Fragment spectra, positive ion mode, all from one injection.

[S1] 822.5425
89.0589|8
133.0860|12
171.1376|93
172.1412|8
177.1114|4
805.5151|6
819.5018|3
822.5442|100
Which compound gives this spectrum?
Likely CCCCCCCC(=O)OCCOCCOCCOCCOCCOCCOCCOCCOCCOCCOCCOCCOCCOCCOCCO (C38H76O17, [M+NH4]+). Class: Fatty Acyls. Confidence 0.72. Elutes at 5.1 min.
Possible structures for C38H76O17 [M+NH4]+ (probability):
  CCCCCCCC(=O)OCCOCCOCCOCCOCCOCCOCCOCCOCCOCCOCCOCCOCCOCCOCCO (0.72)
  CCCCC(CC)C(=O)OCCOCCOCCOCCOCCOCCOCCOCCOCCOCCOCCOCCOCCOCCOCCO (0.04)
  other (0.24)
Peaks:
  89.0589 = C4H9O2+ from *CCOCCO
  171.1376 = C10H19O2+ from *CCOC(=O)CCCCCCC
  805.5151 = C38H77O17+ (NH3 lost)
  822.5442 = C38H80NO17+ precursor

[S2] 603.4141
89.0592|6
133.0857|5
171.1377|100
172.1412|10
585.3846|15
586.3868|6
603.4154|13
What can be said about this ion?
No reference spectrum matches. Ranked ion formulas (unconfirmed): C38H55N2O4+ (score 0.41, explains 71%). Fragments with one fitting formula: 89.0592 C4H9O2+. Elutes at 5.0 min.

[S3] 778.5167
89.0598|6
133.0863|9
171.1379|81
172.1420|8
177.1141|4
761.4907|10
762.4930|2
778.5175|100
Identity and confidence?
Likely CCCCCCCC(=O)OCCOCCOCCOCCOCCOCCOCCOCCOCCOCCOCCOCCOCCOCCO (C36H72O16, [M+NH4]+). Class: Fatty Acyls. Confidence 0.72. Elutes at 5.1 min.
Possible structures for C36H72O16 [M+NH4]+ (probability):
  CCCCCCCC(=O)OCCOCCOCCOCCOCCOCCOCCOCCOCCOCCOCCOCCOCCOCCO (0.72)
  CCCCC(CC)C(=O)OCCOCCOCCOCCOCCOCCOCCOCCOCCOCCOCCOCCOCCOCCO (0.04)
  other (0.24)
Peaks:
  89.0598 = C4H9O2+ from *CCOCCO
  171.1379 = C10H19O2+ from *CCOC(=O)CCCCCCC
  761.4907 = C36H73O16+ (NH3 lost)
  778.5175 = C36H76NO16+ precursor

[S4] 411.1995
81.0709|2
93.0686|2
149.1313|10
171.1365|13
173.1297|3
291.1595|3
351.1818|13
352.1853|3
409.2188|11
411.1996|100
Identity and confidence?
Composition C19H32NaO8+; not identified further. This scan alone may not settle the call. Elutes at 5.2 min.

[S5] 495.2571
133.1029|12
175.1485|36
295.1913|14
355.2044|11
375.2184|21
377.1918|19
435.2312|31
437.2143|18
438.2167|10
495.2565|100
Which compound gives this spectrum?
Ion formula probably C26H39O9+. This scan alone may not settle the call. Elutes at 5.4 min.

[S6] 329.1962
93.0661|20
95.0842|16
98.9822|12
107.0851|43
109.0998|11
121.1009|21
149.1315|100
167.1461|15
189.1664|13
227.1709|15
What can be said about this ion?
Ion C17H29O6+, likely [M+H]+ of C17H28O6; structure open. Confidence 0.79. Elutes at 5.2 min.
Peaks:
  107.0851 = C8H11+
  121.1009 = C9H13+
  149.1315 = C11H17+

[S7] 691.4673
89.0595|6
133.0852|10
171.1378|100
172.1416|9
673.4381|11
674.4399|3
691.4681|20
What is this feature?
[M+NH4]+ of C32H64O14; best candidate, uncertain: CCCCCCCC(=O)OCCOCCOCCOCCOCCOCCOCCOCCOCCOCCOCCOCCO. The selected precursor is its M+1 isotope peak. Confidence 0.55. Elutes at 5.1 min.

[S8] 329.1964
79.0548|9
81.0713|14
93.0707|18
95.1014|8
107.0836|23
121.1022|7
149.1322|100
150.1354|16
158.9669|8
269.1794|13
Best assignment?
Composition C17H29O6+; not identified further. This scan alone may not settle the call. Confidence 0.91. Elutes at 5.2 min.
Peaks:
  79.0548 = C6H7+
  149.1322 = C11H17+

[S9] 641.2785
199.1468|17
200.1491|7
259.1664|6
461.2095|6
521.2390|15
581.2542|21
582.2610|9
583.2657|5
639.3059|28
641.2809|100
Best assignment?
Ion formula probably C29H46NaO14+. This scan alone may not settle the call. Confidence 0.68. Elutes at 5.3 min.
Peaks:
  199.1468 = C15H19+
  259.1664 = C15H24NaO2+
  521.2390 = C27H37O10+
  581.2542 = C27H42NaO12+ (C2H4O2 lost)
  582.2610 = C27H43NaO12+•
  641.2809 = C29H46NaO14+ precursor

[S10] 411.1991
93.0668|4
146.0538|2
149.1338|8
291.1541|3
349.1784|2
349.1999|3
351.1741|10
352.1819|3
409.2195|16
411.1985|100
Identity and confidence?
Composition C19H32NaO8+; not identified further. This scan alone may not settle the call. Elutes at 5.2 min.

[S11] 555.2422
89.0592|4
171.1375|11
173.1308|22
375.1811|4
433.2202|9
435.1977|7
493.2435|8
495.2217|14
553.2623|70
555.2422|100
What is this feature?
Ion formula probably C25H40NaO12+. This scan alone may not settle the call. Elutes at 5.2 min.

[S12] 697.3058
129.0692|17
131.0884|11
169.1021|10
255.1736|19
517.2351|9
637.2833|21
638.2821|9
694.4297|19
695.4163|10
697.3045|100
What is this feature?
Ion formula probably C32H50NaO15+. This scan alone may not settle the call. Elutes at 5.3 min.

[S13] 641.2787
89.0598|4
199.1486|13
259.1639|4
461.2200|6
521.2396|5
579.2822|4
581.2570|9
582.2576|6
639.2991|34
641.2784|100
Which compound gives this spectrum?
Ion formula probably C29H46NaO14+. This scan alone may not settle the call. Elutes at 5.3 min.

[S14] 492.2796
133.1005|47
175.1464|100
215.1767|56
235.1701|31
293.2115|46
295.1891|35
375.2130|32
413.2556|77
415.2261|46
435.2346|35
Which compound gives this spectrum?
Composition C23H42NO10+; not identified further. This scan alone may not settle the call. Elutes at 5.4 min.

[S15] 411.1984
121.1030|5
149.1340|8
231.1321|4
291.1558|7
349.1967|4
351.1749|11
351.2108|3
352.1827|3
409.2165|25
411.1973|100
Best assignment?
Ion formula probably C19H32NaO8+. This scan alone may not settle the call. Elutes at 5.2 min.

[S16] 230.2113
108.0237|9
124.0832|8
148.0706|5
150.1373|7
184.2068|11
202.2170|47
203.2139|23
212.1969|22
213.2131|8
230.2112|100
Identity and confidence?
Composition C13H28NO2+; not identified further. This scan alone may not settle the call. Elutes at 5.2 min.

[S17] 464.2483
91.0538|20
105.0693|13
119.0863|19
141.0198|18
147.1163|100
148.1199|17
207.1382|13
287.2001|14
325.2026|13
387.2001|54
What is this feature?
Ion formula probably C21H38NO10+. Confidence 0.66. Elutes at 4.9 min.
Peaks:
  91.0538 = C7H7+
  105.0693 = C8H9+
  119.0863 = C9H11+
  147.1163 = C11H15+
  207.1382 = C13H19O2+
  287.2001 = C19H27O2+
  387.2001 = C19H31O8+ (C2H7NO2 lost)

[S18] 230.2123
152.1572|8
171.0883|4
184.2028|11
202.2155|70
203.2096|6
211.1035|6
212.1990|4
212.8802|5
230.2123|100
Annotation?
Ion C13H28NO2+, likely [M+H]+ of C13H27NO2; structure open. This scan alone may not settle the call. Confidence 0.80. Elutes at 5.3 min.
Peaks:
  202.2155 = C12H28NO+ (CO lost)
  230.2123 = C13H28NO2+ precursor

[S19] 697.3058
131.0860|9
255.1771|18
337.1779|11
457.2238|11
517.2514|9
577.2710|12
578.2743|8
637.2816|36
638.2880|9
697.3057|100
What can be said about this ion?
Ion formula probably C32H50NaO15+. This scan alone may not settle the call. Elutes at 5.3 min.

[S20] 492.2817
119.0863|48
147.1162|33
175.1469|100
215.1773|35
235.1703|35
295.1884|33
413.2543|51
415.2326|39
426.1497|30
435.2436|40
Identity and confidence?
Composition C23H42NO10+; not identified further. This scan alone may not settle the call. Confidence 0.90. Elutes at 5.4 min.
Peaks:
  147.1162 = C11H15+
  175.1469 = C13H19+
  295.1884 = C17H27O4+
  413.2543 = C22H37O7+ (CH5NO3 lost)
  415.2326 = C21H35O8+ (C2H7NO2 lost)

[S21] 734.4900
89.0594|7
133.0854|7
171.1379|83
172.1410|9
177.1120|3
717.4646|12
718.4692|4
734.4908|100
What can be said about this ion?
Likely CCCCCCCC(=O)OCCOCCOCCOCCOCCOCCOCCOCCOCCOCCOCCOCCOCCO (C34H68O15, [M+NH4]+). Confidence 0.74. Elutes at 5.1 min.
Possible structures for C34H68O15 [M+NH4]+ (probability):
  CCCCCCCC(=O)OCCOCCOCCOCCOCCOCCOCCOCCOCCOCCOCCOCCOCCO (0.74)
  CCCCC(CC)C(=O)OCCOCCOCCOCCOCCOCCOCCOCCOCCOCCOCCOCCOCCO (0.04)
  other (0.22)
Peaks:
  89.0594 = C4H9O2+ from *CCOCCO
  171.1379 = C10H19O2+ from *CCOC(=O)CCCCCCC
  717.4646 = C34H69O15+ (NH3 lost)
  734.4908 = C34H72NO15+ precursor

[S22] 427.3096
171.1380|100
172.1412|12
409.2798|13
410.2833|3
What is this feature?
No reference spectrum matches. Ranked ion formulas (unconfirmed): C22H43N4O2S+ (score 0.27, explains 67%). Fragments with one fitting formula: 171.1380 C10H19O2+. Elutes at 5.0 min.

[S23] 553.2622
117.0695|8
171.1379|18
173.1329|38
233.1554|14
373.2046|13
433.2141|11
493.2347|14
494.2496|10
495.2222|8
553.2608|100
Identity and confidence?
Ion formula probably C26H42NaO11+. Confidence 0.81. Elutes at 5.2 min.
Peaks:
  117.0695 = C9H9+
  171.1379 = C10H19O2+
  173.1329 = C13H17+
  373.2046 = C15H33O10+
  553.2608 = C26H42NaO11+ precursor

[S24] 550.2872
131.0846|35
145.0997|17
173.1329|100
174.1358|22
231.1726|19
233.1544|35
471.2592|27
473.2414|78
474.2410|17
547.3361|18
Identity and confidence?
Ion formula probably C25H44NO12+. This scan alone may not settle the call. Confidence 0.87. Elutes at 5.2 min.
Peaks:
  131.0846 = C10H11+
  173.1329 = C13H17+
  231.1726 = C16H23O+
  233.1544 = C15H21O2+
  471.2592 = C24H39O9+ (CH5NO3 lost)

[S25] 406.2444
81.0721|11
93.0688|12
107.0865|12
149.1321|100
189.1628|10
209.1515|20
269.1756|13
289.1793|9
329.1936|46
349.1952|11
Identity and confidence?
Ion formula probably C19H36NO8+. This scan alone may not settle the call. Confidence 0.83. Elutes at 5.2 min.
Peaks:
  93.0688 = C7H9+
  149.1321 = C11H17+
  189.1628 = C14H21+
  269.1756 = C15H25O4+
  289.1793 = C18H25O3+
  329.1936 = C17H29O6+ (C2H7NO2 lost)

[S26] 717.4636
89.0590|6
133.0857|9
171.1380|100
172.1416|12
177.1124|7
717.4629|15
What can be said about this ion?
Likely CCCCCCCC(=O)OCCOCCOCCOCCOCCOCCOCCOCCOCCOCCOCCOCCOCCO (C34H68O15, [M+H]+). Confidence 0.75. Elutes at 5.1 min.
Possible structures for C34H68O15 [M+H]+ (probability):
  CCCCCCCC(=O)OCCOCCOCCOCCOCCOCCOCCOCCOCCOCCOCCOCCOCCO (0.75)
  other (0.25)
Peaks:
  89.0590 = C4H9O2+ from *CCOCCO
  171.1380 = C10H19O2+ from *CCOC(=O)CCCCCCC
  717.4629 = C34H69O15+ precursor

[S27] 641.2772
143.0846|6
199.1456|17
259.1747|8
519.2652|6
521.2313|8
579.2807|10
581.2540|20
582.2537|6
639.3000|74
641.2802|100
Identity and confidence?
Ion formula probably C29H46NaO14+. This scan alone may not settle the call. Elutes at 5.3 min.

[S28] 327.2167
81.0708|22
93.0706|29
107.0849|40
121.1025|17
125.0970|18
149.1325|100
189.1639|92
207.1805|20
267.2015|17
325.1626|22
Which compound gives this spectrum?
Ion formula probably C18H31O5+. Confidence 0.84. Elutes at 5.3 min.
Peaks:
  93.0706 = C7H9+
  107.0849 = C8H11+
  149.1325 = C11H17+
  189.1639 = C14H21+

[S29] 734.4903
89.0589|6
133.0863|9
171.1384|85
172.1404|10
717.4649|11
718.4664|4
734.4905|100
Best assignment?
Likely CCCCCCCC(=O)OCCOCCOCCOCCOCCOCCOCCOCCOCCOCCOCCOCCOCCO (C34H68O15, [M+NH4]+). Class: Fatty Acyls. Confidence 0.74. Elutes at 5.1 min.
Possible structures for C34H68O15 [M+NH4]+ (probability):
  CCCCCCCC(=O)OCCOCCOCCOCCOCCOCCOCCOCCOCCOCCOCCOCCOCCO (0.74)
  CCCCC(CC)C(=O)OCCOCCOCCOCCOCCOCCOCCOCCOCCOCCOCCOCCOCCO (0.04)
  other (0.22)
Peaks:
  89.0589 = C4H9O2+ from *CCOCCO
  171.1384 = C10H19O2+ from *CCOC(=O)CCCCCCC
  717.4649 = C34H69O15+ (NH3 lost)
  734.4905 = C34H72NO15+ precursor

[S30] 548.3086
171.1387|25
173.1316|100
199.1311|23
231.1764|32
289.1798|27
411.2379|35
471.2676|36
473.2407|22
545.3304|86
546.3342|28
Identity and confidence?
Ion formula probably C26H46NO11+. This scan alone may not settle the call. Elutes at 5.2 min.

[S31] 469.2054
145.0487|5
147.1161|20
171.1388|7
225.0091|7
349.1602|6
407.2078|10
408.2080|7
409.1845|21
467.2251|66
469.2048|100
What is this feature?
Composition C21H34NaO10+; not identified further. This scan alone may not settle the call. Elutes at 5.0 min.

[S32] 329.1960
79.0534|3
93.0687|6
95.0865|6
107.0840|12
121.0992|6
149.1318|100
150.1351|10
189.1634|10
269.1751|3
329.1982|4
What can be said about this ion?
Ion C17H29O6+, likely [M+H]+ of C17H28O6; structure open. Confidence 0.88. Elutes at 5.3 min.
Peaks:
  93.0687 = C7H9+
  149.1318 = C11H17+
  189.1634 = C14H21+
  329.1982 = C17H29O6+ precursor

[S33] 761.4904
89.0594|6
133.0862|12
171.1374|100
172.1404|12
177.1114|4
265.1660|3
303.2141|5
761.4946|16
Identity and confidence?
[M+H]+ of C36H72O16; best candidate, uncertain: CCCCCCCC(=O)OCCOCCOCCOCCOCCOCCOCCOCCOCCOCCOCCOCCOCCOCCO. Class: Fatty Acyls. Confidence 0.70. Elutes at 5.1 min.
Possible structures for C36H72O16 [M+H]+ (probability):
  CCCCCCCC(=O)OCCOCCOCCOCCOCCOCCOCCOCCOCCOCCOCCOCCOCCOCCO (0.70)
  CCCCC(CC)C(=O)OCCOCCOCCOCCOCCOCCOCCOCCOCCOCCOCCOCCOCCOCCO (0.06)
  other (0.24)
Peaks:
  89.0594 = C4H9O2+
  171.1374 = C10H19O2+
  303.2141 = C16H31O5+
  761.4946 = C36H73O16+ precursor

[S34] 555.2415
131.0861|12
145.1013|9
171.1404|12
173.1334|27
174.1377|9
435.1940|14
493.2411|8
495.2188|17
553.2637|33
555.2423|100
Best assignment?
Ion formula probably C25H40NaO12+. This scan alone may not settle the call. Elutes at 5.1 min.

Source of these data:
Sample origin: Homo sapiens
Instrument: maXis impact HD
Study design: Untargeted stool metabolomics of citizen-scientist fecal swabs from the American Gut Project. Samples were chosen to compare people who reported recent antibiotic use with those who reported none, and people who eat many versus few plant types per week.
Run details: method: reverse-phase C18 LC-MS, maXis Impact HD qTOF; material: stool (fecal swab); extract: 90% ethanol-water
Project: American Gut Phase 1 - Metabolomics
Accession: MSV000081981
